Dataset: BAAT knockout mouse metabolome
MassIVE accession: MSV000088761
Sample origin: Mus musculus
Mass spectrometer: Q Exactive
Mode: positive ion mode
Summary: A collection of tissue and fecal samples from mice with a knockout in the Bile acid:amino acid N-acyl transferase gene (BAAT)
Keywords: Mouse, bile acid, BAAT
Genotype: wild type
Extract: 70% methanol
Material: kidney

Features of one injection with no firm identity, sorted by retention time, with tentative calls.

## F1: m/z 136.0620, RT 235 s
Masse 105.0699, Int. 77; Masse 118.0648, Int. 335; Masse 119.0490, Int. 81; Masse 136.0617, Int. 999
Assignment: Tentative composition C5H6N5+.

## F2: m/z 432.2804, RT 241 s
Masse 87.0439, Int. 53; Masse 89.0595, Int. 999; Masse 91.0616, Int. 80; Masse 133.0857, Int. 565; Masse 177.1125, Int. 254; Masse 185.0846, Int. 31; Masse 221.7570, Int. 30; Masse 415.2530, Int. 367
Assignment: Likely Nonaethylene glycol, OCCOCCOCCOCCOCCOCCOCCOCCOCCO (C18H38O10, [M+NH4]+). Class: Organooxygen compounds. (p = 0.87).
Annotated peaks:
- 87.0439 = C4H7O2+
- 89.0595 = C4H9O2+ (piece *CCOCCO)
- 133.0857 = C6H13O3+ (piece *CCOCCOCCO)
- 177.1125 = C8H17O4+ (piece *CCOCCOCCOCCO)
- 415.2530 = C18H39O10+ (NH3 lost)
Ranked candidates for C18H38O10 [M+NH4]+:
- Nonaethylene glycol, OCCOCCOCCOCCOCCOCCOCCOCCOCCO (0.87)
- something else (0.13)

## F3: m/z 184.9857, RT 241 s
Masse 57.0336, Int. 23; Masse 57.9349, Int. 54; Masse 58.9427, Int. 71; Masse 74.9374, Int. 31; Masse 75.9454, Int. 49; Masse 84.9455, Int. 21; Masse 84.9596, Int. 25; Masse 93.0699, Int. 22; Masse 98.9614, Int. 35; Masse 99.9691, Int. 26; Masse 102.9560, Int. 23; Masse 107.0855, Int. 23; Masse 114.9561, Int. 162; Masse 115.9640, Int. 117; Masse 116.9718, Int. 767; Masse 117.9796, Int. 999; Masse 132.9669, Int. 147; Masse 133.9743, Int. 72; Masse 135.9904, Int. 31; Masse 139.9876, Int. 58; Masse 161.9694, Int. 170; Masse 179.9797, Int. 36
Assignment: Reads as inorganic or metal-containing ion. (p = 0.80)

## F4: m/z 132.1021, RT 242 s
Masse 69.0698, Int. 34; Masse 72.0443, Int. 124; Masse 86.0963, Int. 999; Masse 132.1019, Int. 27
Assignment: Tentatively Isoleucine, CCC(C)C(N)C(=O)O or a related isomer (C6H13NO2, [M+H]+). (p = 0.52).
Annotated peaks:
- 72.0443 = C3H6NO+ (C3H8O lost)
- 86.0963 = C5H12N+ (CH2O2 lost)
- 132.1019 = C6H14NO2+ (precursor)
Ranked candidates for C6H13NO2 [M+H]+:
- Isoleucine, CCC(C)C(N)C(=O)O (0.52)
- Leucine, CC(C)CC(N)C(=O)O (0.09)
- Norleucine, CCCCC(N)C(=O)O (0.03)
- something else (0.36)

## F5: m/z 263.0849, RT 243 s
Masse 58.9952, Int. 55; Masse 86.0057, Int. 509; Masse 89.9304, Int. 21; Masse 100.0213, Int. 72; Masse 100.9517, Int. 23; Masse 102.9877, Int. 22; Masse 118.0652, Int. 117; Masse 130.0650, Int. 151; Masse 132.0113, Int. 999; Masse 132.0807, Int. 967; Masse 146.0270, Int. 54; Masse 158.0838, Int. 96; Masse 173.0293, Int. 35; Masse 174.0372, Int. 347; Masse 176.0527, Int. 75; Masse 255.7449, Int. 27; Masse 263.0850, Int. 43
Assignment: Tentatively 2-(1H-indol-3-ylmethyl)-1,3-thiazolidine-4-carboxylic acid, O=C(O)C1CSC(Cc2c[nH]c3ccccc23)N1 (C13H14N2O2S, [M+H]+). Class: Carboxylic acids and derivatives. (p = 0.54).
Annotated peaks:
- 58.9952 = C2H3S+
- 86.0057 = C3H4NS+
- 100.0213 = C4H6NS+
- 118.0652 = C8H8N+
- 130.0650 = C9H8N+
- 132.0113 = C4H6NO2S+
- 132.0807 = C9H10N+
- 146.0270 = C5H8NO2S+
- 174.0372 = C10H8NS+ (C3H7NO2 lost)
- 176.0527 = C10H10NS+ (C3H5NO2 lost)
- 263.0850 = C13H15N2O2S+ (precursor)
Ranked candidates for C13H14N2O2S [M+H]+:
- 2-(1H-indol-3-ylmethyl)-1,3-thiazolidine-4-carboxylic acid, O=C(O)C1CSC(Cc2c[nH]c3ccccc23)N1 (0.54)
- something else (0.46)

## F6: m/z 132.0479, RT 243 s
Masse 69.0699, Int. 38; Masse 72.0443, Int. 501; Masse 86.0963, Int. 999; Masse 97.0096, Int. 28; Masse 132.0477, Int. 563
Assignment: Fragments with one fitting formula: 72.0443 C3H6NO+. Formula: undetermined. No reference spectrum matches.

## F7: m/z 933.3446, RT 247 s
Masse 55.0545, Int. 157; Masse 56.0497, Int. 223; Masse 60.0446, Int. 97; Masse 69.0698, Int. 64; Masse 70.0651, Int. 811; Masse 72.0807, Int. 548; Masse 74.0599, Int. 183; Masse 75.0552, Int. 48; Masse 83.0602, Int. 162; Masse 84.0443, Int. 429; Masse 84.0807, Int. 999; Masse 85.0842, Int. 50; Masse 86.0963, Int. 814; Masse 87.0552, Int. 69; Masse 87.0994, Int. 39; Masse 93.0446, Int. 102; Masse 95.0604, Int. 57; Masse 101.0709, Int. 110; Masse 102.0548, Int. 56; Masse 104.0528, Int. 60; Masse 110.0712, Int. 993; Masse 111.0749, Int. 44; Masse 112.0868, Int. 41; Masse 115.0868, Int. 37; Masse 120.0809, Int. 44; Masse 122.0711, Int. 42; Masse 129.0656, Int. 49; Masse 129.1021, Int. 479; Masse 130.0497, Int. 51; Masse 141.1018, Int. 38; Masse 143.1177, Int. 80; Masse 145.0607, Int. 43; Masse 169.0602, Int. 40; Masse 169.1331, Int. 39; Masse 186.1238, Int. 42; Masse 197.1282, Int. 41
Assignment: Fragments with one fitting formula: 143.1177 C7H15N2O+, 130.0497 C5H8NO3+, 129.1021 C6H13N2O+, 110.0712 C5H8N3+, 102.0548 C4H8NO2+, 101.0709 C4H9N2O+, 95.0604 C5H7N2+, 93.0446 C5H5N2+, 87.0552 C3H7N2O+, 86.0963 C5H12N+, 84.0807 C5H10N+, 84.0443 C4H6NO+, 83.0602 C4H7N2+, 74.0599 C3H8NO+, 72.0807 C4H10N+, 70.0651 C4H8N+, 69.0698 C5H9+, 60.0446 C2H6NO+, 56.0497 C3H6N+, 55.0545 C4H7+. Formula: undetermined. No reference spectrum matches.

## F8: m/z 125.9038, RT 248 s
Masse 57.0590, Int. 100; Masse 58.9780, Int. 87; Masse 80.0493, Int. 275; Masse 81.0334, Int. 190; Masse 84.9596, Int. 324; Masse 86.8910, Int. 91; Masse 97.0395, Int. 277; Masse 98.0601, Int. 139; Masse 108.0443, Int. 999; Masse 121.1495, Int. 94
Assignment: Formula: undetermined. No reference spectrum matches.

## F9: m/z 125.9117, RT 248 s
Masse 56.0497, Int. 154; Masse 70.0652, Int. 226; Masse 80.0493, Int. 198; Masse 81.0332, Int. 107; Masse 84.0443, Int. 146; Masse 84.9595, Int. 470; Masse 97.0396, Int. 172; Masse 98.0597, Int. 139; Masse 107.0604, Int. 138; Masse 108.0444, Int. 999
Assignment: Formula: undetermined. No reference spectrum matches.

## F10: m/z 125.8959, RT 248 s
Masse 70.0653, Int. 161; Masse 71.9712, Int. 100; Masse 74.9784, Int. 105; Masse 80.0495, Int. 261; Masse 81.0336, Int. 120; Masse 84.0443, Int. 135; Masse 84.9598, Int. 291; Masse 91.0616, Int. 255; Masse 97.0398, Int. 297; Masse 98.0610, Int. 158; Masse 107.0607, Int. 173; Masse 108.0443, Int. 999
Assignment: Formula: undetermined. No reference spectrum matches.

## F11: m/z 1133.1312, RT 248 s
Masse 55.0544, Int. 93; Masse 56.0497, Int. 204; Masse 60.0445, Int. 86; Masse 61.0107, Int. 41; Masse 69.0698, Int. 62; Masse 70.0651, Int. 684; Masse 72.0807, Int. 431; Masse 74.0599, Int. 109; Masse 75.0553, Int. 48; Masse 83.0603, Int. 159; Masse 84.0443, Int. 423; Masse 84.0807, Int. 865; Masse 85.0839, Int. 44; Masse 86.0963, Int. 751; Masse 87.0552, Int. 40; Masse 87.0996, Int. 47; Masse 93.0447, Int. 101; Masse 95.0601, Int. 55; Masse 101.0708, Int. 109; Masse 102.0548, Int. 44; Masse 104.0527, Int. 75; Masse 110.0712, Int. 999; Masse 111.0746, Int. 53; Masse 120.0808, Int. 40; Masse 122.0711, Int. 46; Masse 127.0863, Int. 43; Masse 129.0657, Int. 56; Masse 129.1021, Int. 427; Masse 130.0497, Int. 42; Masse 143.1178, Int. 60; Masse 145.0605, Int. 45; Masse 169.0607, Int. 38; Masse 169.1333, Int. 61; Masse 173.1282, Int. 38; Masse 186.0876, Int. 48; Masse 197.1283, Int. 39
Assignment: Fragments with one fitting formula: 169.1333 C9H17N2O+, 143.1178 C7H15N2O+, 129.1021 C6H13N2O+, 129.0657 C5H9N2O2+, 110.0712 C5H8N3+, 101.0708 C4H9N2O+, 95.0601 C5H7N2+, 93.0447 C5H5N2+, 86.0963 C5H12N+, 84.0807 C5H10N+, 84.0443 C4H6NO+, 83.0603 C4H7N2+, 74.0599 C3H8NO+, 72.0807 C4H10N+, 70.0651 C4H8N+, 69.0698 C5H9+, 60.0445 C2H6NO+, 56.0497 C3H6N+, 55.0544 C4H7+. Formula: undetermined. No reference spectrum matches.

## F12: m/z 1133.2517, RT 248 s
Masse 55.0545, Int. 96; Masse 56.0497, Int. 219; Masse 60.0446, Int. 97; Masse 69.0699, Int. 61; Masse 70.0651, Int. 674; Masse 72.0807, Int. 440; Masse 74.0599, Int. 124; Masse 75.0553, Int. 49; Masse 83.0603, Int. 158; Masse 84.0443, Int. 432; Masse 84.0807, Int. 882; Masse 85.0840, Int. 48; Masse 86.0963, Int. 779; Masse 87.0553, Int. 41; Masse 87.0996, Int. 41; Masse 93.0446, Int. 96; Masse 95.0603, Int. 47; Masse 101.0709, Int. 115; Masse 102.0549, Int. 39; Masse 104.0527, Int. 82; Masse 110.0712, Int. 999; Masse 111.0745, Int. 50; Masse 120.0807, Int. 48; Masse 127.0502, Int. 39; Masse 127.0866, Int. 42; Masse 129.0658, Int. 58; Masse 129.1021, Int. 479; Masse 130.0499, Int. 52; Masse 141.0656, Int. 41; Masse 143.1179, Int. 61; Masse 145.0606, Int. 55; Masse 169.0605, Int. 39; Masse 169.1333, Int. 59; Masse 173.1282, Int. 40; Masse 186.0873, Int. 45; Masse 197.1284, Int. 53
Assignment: Fragments with one fitting formula: 169.1333 C9H17N2O+, 145.0606 C5H9N2O3+, 143.1179 C7H15N2O+, 130.0499 C5H8NO3+, 129.1021 C6H13N2O+, 129.0658 C5H9N2O2+, 110.0712 C5H8N3+, 101.0709 C4H9N2O+, 93.0446 C5H5N2+, 86.0963 C5H12N+, 84.0807 C5H10N+, 84.0443 C4H6NO+, 83.0603 C4H7N2+, 74.0599 C3H8NO+, 72.0807 C4H10N+, 70.0651 C4H8N+, 69.0699 C5H9+, 60.0446 C2H6NO+, 56.0497 C3H6N+, 55.0545 C4H7+. Formula: undetermined. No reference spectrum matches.

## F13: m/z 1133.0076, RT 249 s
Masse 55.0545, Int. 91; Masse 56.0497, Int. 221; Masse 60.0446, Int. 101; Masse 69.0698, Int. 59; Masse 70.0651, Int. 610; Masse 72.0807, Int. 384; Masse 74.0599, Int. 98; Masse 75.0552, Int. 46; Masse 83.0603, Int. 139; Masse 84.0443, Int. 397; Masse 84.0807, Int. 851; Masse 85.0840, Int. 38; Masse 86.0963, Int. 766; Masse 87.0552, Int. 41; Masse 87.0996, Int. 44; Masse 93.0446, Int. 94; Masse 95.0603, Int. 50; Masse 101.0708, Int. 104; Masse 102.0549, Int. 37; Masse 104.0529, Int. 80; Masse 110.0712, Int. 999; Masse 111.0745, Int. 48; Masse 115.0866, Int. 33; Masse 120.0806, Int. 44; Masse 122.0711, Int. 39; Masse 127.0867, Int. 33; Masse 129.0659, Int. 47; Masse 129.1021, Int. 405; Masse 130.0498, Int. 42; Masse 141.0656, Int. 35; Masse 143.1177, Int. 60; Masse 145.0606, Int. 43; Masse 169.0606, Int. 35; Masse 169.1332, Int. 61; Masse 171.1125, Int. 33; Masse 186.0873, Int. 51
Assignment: Fragments with one fitting formula: 169.1332 C9H17N2O+, 143.1177 C7H15N2O+, 129.1021 C6H13N2O+, 110.0712 C5H8N3+, 101.0708 C4H9N2O+, 93.0446 C5H5N2+, 86.0963 C5H12N+, 84.0807 C5H10N+, 84.0443 C4H6NO+, 83.0603 C4H7N2+, 74.0599 C3H8NO+, 72.0807 C4H10N+, 70.0651 C4H8N+, 69.0698 C5H9+, 60.0446 C2H6NO+, 56.0497 C3H6N+, 55.0545 C4H7+. Formula: undetermined. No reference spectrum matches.

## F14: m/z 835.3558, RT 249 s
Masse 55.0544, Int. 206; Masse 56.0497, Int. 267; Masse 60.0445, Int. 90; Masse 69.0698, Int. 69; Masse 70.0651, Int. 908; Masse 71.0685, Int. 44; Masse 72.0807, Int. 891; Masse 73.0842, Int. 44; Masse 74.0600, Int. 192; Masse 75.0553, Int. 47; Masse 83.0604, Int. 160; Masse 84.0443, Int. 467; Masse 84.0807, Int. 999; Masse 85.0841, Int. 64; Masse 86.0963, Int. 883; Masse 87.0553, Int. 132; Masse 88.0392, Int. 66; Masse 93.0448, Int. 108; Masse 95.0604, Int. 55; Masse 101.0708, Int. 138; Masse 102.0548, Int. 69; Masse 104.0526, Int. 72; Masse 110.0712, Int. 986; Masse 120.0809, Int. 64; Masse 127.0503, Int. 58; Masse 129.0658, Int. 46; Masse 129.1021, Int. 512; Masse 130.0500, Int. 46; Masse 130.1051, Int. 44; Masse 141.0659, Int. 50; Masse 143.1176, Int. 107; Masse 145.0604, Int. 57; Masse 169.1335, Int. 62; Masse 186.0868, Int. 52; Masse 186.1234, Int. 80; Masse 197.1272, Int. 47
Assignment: Fragments with one fitting formula: 169.1335 C9H17N2O+, 145.0604 C5H9N2O3+, 143.1176 C7H15N2O+, 141.0659 C6H9N2O2+, 129.1021 C6H13N2O+, 127.0503 C5H7N2O2+, 120.0809 C8H10N+, 110.0712 C5H8N3+, 102.0548 C4H8NO2+, 101.0708 C4H9N2O+, 95.0604 C5H7N2+, 93.0448 C5H5N2+, 88.0392 C3H6NO2+, 87.0553 C3H7N2O+, 86.0963 C5H12N+, 84.0807 C5H10N+, 84.0443 C4H6NO+, 83.0604 C4H7N2+, 74.0600 C3H8NO+, 72.0807 C4H10N+, 70.0651 C4H8N+, 69.0698 C5H9+, 60.0445 C2H6NO+, 56.0497 C3H6N+, 55.0544 C4H7+. Formula: undetermined. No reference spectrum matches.

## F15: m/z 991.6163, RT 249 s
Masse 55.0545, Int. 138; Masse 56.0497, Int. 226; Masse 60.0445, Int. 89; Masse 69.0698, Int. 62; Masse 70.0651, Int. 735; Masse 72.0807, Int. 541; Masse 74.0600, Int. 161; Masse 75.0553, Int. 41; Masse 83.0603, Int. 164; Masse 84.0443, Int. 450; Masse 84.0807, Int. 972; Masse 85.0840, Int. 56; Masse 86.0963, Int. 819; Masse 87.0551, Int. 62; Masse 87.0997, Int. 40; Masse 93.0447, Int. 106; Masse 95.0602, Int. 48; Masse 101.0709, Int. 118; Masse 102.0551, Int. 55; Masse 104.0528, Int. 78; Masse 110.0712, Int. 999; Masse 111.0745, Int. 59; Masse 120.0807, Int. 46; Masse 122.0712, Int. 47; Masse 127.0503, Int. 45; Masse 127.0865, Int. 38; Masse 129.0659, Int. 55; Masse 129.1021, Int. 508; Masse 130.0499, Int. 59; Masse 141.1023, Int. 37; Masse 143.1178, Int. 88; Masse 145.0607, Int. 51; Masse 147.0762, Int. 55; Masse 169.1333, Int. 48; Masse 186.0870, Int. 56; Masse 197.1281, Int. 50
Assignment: Likely formula C24H41N5O6 ([2M+H]+, ion C48H83N10O12+). Another ion of the same compound would help confirm this. (p = 0.77).
Annotated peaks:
- 55.0545 = C4H7+
- 56.0497 = C3H6N+
- 60.0445 = C2H6NO+
- 69.0698 = C5H9+
- 70.0651 = C4H8N+
- 72.0807 = C4H10N+
- 74.0600 = C3H8NO+
- 75.0553 = C2H7N2O+
- 83.0603 = C4H7N2+
- 84.0443 = C4H6NO+
- 84.0807 = C5H10N+
- 86.0963 = C5H12N+
- 87.0551 = C3H7N2O+
- 93.0447 = C5H5N2+
- 95.0602 = C5H7N2+
- 101.0709 = C4H9N2O+
- 102.0551 = C4H8NO2+
- 110.0712 = C5H8N3+
- 120.0807 = C8H10N+
- 122.0712 = C6H8N3+
- 127.0503 = C5H7N2O2+
- 129.0659 = C5H9N2O2+
- 129.1021 = C6H13N2O+
- 130.0499 = C5H8NO3+
- 143.1178 = C7H15N2O+
- 145.0607 = C5H9N2O3+
- 147.0762 = C5H11N2O3+
- 169.1333 = C9H17N2O+
- 186.0870 = C7H12N3O3+
- 197.1281 = C10H17N2O2+

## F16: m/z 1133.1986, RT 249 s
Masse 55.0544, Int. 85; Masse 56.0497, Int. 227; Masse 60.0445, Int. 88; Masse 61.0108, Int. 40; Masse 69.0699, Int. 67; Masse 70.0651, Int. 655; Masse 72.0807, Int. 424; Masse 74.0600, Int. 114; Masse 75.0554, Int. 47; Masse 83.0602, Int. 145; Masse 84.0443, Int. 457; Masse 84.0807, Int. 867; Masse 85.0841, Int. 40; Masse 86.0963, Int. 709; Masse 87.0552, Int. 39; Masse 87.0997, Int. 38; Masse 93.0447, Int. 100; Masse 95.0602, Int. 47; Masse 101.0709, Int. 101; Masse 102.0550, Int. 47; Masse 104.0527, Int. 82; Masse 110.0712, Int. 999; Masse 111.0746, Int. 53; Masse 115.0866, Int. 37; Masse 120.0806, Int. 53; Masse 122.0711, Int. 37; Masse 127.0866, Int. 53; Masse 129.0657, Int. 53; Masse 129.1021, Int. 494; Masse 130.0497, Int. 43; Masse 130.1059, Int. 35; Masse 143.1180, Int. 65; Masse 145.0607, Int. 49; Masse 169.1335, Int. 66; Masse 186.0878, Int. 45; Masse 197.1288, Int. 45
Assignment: Fragments with one fitting formula: 169.1335 C9H17N2O+, 143.1180 C7H15N2O+, 129.1021 C6H13N2O+, 129.0657 C5H9N2O2+, 127.0866 C6H11N2O+, 120.0806 C8H10N+, 110.0712 C5H8N3+, 101.0709 C4H9N2O+, 93.0447 C5H5N2+, 86.0963 C5H12N+, 84.0807 C5H10N+, 84.0443 C4H6NO+, 83.0602 C4H7N2+, 74.0600 C3H8NO+, 72.0807 C4H10N+, 70.0651 C4H8N+, 69.0699 C5H9+, 60.0445 C2H6NO+, 56.0497 C3H6N+, 55.0544 C4H7+. Formula: undetermined. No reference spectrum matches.
